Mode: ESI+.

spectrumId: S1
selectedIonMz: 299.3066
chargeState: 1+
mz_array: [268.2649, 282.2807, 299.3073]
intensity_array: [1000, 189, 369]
Tentatively N-[3-(methylamino)propyl]tetradecanamide, CCCCCCCCCCCCCC(=O)NCCCNC or a related isomer (C18H38N2O, [M+H]+). RT 7.3 min.
Fragment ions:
268.2649 C17H34NO+
282.2807 C18H36NO+
299.3073 precursor
Ranked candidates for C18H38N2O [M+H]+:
N-[3-(methylamino)propyl]tetradecanamide, CCCCCCCCCCCCCC(=O)NCCCNC, p=0.42
none of these, p=0.58

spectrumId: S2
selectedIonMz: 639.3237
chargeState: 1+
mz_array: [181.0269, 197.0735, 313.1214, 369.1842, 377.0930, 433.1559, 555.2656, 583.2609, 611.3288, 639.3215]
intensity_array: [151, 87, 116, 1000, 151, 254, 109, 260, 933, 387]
Mass differences fit CO to 611.3288, C4H8 to 583.2609. No confident formula. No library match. RT 7.4 min.

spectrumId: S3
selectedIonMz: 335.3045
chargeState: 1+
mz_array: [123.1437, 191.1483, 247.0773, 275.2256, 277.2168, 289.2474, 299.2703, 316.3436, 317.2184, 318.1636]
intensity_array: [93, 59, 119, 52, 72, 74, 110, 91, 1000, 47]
Ion formula probably C19H40N2NaO+. Another ion of the same compound would help confirm this. Some main peaks are unassigned, so the spectrum may be mixed. RT 7.5 min.

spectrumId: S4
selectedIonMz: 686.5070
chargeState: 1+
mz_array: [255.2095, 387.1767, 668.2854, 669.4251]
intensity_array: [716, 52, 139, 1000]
Ion formula probably C34H72NO12+. A better scan would help confirm this. Some main peaks are unassigned, so the spectrum may be mixed. RT 7.5 min.

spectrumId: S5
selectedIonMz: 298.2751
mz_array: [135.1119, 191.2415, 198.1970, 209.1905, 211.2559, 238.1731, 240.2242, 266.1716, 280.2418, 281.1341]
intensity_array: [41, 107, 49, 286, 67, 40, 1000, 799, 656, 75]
Composition C18H36NO2+; not identified further. Some main peaks are unassigned, so the spectrum may be mixed. RT 7.5 min.

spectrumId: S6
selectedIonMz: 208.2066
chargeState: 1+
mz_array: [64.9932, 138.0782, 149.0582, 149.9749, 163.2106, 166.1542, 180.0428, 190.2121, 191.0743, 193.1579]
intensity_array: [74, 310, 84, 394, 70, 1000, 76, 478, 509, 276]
Ion formula probably C14H26N+. A better scan would help confirm this. Some main peaks are unassigned, so the spectrum may be mixed. RT 7.5 min.

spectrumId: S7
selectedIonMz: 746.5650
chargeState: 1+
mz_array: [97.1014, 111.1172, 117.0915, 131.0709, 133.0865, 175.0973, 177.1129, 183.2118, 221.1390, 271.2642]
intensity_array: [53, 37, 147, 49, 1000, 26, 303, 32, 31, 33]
Tentatively CCCCCCCCCCCCCOCCOCCOCCOCCOCCOCCOCCOCCOCCOCCOCCOCCO or a related isomer (C37H76O13, [M+NH4]+). RT 7.6 min.
Fragment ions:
97.1014 C7H13+
117.0915 C6H13O2+
131.0709 C6H11O3+
133.0865 C6H13O3+
177.1129 C8H17O4+
Ranked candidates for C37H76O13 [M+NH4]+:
CCCCCCCCCCCCCOCCOCCOCCOCCOCCOCCOCCOCCOCCOCCOCCOCCO, p=0.35
CC(C)CCCCCCCCCCOCCOCCOCCOCCOCCOCCOCCOCCOCCOCCOCCOCCO, p=0.06
none of these, p=0.59

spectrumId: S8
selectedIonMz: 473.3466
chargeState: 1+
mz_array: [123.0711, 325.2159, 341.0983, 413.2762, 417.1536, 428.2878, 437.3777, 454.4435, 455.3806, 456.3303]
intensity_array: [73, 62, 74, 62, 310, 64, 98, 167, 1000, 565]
Ion formula probably C24H50NaO7+. Another ion of the same compound would help confirm this. Some main peaks are unassigned, so the spectrum may be mixed. RT 7.6 min.

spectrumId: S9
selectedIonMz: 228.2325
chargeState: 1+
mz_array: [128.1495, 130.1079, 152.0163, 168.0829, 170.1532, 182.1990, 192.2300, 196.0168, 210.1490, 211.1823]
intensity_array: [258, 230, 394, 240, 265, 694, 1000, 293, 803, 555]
Ion formula probably C14H30NO+. A better scan would help confirm this. Some main peaks are unassigned, so the spectrum may be mixed. RT 7.8 min.

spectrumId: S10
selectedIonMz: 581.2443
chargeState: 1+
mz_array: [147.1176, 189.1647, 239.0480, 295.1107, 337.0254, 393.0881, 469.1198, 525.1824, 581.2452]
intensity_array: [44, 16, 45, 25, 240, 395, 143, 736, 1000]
Mass differences fit C4H8 to 525.1824. By mass alone: 147.1176 C11H15+. Formula candidates: C23H42NaO15+, score 0.08. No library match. RT 8.0 min.

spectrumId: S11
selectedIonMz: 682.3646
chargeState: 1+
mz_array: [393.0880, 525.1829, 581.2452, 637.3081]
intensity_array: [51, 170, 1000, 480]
Mass differences fit C2H7N to 637.3081. Formula candidates: C31H56NO15+, score 0.34. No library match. RT 8.1 min.

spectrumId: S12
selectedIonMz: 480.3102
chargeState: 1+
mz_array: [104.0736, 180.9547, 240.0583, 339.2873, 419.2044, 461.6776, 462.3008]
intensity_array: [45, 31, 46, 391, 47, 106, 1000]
Ion formula probably C23H47NO7P+. RT 8.1 min.
Fragment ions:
462.3008 C23H45NO6P+

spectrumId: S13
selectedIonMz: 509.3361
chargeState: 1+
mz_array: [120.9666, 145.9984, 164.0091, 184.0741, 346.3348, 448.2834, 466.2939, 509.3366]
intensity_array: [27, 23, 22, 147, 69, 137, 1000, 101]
Formula candidates: C24H50N2O7P+, score 0.29. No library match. RT 8.2 min.

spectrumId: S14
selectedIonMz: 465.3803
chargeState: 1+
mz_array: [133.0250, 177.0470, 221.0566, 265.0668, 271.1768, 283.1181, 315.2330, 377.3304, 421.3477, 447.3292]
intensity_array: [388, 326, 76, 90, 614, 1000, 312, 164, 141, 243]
Ion formula probably C25H53O7+. A better scan would help confirm this. Some main peaks are unassigned, so the spectrum may be mixed. RT 8.3 min.

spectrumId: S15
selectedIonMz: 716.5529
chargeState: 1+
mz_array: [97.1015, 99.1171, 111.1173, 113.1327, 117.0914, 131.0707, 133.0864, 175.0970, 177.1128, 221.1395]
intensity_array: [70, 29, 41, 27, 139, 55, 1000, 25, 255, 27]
Tentatively CCCCCCCCCCCCCCOCCOCCOCCOCCOCCOCCOCCOCCOCCOCCOCCO or a related isomer (C36H74O12, [M+NH4]+). Class: Organooxygen compounds. RT 8.4 min.
Fragment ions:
97.1015 C7H13+
111.1173 C8H15+
117.0914 C6H13O2+
131.0707 C6H11O3+
133.0864 C6H13O3+
177.1128 C8H17O4+
Ranked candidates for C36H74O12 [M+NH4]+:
CCCCCCCCCCCCCCOCCOCCOCCOCCOCCOCCOCCOCCOCCOCCOCCO, p=0.52
none of these, p=0.48

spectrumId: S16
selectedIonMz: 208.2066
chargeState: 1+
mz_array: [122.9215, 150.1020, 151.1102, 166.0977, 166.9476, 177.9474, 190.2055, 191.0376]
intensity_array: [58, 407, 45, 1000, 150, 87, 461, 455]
Ion formula probably C14H26N+. Some main peaks are unassigned, so the spectrum may be mixed. RT 8.5 min.

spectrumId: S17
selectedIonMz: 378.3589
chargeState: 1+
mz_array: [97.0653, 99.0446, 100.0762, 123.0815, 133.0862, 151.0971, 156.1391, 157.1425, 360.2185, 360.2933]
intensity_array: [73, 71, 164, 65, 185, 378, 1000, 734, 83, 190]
By mass alone: 123.0815 C8H11O+. No confident formula. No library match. RT 8.9 min.

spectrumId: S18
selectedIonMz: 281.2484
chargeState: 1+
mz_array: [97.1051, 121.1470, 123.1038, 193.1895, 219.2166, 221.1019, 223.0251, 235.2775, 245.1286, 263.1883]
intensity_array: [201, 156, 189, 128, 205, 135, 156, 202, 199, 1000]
Ion formula probably C18H33O2+. A better scan would help confirm this. Some main peaks are unassigned, so the spectrum may be mixed. RT 9.0 min.

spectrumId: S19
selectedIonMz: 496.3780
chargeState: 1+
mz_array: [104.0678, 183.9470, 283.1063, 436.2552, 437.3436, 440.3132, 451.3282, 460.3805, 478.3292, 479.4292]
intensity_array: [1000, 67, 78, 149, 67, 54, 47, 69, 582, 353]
Ion formula probably C25H55NO6P+. Some main peaks are unassigned, so the spectrum may be mixed. RT 9.3 min.

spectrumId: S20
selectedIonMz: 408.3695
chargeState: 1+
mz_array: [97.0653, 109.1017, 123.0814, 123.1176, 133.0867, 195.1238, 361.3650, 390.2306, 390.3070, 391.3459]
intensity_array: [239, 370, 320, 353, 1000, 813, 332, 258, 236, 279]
Ion formula probably C22H50NO5+. A better scan would help confirm this. RT 9.5 min.
Fragment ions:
97.0653 C6H9O+
109.1017 C8H13+
123.0814 C8H11O+
123.1176 C9H15+
195.1238 C8H19O5+
Ranked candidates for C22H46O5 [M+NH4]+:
2-[2-[2-(2-tetradecoxyethoxy)ethoxy]ethoxy]ethanol, CCCCCCCCCCCCCCOCCOCCOCCOCCO, p=0.31
none of these, p=0.69

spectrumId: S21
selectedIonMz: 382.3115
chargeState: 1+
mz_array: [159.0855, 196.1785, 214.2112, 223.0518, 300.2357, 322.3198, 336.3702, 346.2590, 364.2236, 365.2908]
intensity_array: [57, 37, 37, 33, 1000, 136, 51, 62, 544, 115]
Ion formula probably C26H40NO+. Some main peaks are unassigned, so the spectrum may be mixed. RT 9.5 min.

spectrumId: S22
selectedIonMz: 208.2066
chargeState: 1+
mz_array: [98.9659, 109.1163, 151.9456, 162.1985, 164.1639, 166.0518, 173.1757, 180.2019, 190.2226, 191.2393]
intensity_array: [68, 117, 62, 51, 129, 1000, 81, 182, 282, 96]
Ion formula probably C14H26N+. Some main peaks are unassigned, so the spectrum may be mixed. RT 9.6 min.

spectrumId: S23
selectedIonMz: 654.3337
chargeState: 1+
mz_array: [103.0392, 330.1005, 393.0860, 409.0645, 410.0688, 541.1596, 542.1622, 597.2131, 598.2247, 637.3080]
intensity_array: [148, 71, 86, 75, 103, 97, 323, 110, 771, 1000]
Mass differences fit NH3 to 637.3080. By mass alone: 103.0392 C4H7O3+. No confident formula. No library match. RT 9.8 min.

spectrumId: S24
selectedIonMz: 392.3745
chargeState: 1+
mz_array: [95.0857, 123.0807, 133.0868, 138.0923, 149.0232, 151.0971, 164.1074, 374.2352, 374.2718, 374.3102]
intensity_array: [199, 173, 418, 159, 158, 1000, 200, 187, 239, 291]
By mass alone: 138.0923 C8H12NO+, 133.0868 C6H13O3+, 95.0857 C7H11+. Possible markers: 133.0868 (polyethylene glycol unit). No confident formula. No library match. RT 9.8 min.

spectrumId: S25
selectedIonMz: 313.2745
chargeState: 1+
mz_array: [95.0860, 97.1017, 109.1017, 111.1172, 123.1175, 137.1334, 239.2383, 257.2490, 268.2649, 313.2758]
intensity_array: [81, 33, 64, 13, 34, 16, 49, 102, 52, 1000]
Probably MG 16:0, C19H38O4, as [M+H-H2O]+. RT 9.9 min.
Fragment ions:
95.0860 C7H11+
97.1017 C7H13+
109.1017 C8H13+
111.1172 C8H15+
123.1175 C9H15+
137.1334 C10H17+
239.2383 C16H31O+
257.2490 C16H33O2+
313.2758 precursor

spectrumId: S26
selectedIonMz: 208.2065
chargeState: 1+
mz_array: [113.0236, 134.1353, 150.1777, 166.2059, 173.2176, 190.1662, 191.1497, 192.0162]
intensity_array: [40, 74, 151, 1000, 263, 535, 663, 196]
Ion formula probably C14H26N+. Some main peaks are unassigned, so the spectrum may be mixed. RT 10.0 min.

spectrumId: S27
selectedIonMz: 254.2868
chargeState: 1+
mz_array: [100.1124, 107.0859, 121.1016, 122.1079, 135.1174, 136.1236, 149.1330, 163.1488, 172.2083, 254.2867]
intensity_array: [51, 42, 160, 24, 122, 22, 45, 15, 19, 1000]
No confident formula. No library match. RT 10.1 min.

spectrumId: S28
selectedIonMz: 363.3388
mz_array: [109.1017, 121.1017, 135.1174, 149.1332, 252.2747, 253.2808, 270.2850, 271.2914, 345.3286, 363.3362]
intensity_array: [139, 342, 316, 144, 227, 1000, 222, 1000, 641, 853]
Mass differences fit H2O to 345.3286. By mass alone: 149.1332 C11H17+, 135.1174 C10H15+, 121.1017 C9H13+, 109.1017 C8H13+. No confident formula. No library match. RT 10.1 min.

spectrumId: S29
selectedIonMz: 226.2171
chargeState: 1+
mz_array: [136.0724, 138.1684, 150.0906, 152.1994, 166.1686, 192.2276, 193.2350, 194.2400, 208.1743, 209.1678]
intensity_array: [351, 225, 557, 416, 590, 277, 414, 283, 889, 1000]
Ion formula probably C14H28NO+. Another ion of the same compound would help confirm this. Some main peaks are unassigned, so the spectrum may be mixed. RT 10.4 min.

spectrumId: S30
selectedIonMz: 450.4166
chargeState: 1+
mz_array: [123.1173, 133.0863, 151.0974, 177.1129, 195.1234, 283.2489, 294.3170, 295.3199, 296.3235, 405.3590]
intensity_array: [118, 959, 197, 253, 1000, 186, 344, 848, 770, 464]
Tentatively 2-[2-[2-(2-heptadecoxyethoxy)ethoxy]ethoxy]ethanol, CCCCCCCCCCCCCCCCCOCCOCCOCCOCCO or a related isomer (C25H52O5, [M+NH4]+). RT 10.5 min.
Fragment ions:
123.1173 C9H15+
151.0974 C6H15O4+
195.1234 C8H19O5+
405.3590 C23H49O5+
Ranked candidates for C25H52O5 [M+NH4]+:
2-[2-[2-(2-heptadecoxyethoxy)ethoxy]ethoxy]ethanol, CCCCCCCCCCCCCCCCCOCCOCCOCCOCCO, p=0.41
none of these, p=0.59

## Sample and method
Sample origin: Homo sapiens
Instrument: LTQ Orbitrap Velos
Study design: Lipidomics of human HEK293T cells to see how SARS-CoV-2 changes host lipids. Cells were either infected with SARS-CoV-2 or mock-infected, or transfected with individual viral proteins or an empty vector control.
Strain: HEK293T-ACE2
Time: 24 h
Material: cells
Treatment: mock infection
Dataset: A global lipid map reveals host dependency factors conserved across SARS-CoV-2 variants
